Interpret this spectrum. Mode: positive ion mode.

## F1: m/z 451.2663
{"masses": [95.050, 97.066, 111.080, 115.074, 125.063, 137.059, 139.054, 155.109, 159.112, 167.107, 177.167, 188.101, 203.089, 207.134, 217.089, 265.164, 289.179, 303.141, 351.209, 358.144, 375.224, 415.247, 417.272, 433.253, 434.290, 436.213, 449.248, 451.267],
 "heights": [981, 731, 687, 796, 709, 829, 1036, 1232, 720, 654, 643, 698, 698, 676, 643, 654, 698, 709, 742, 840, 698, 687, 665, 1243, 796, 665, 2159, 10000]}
Tentative composition C23H40NaO7+. This spectrum alone may not be enough to confirm it. tR 3.6 min.

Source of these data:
Sample origin: Homo sapiens
Acquired on: maXis
Preparation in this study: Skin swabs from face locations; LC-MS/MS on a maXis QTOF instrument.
This injection: treatment: Colgate facial cleanser; time: day 1, 4 hours after first use; material: facial skin swab
Study: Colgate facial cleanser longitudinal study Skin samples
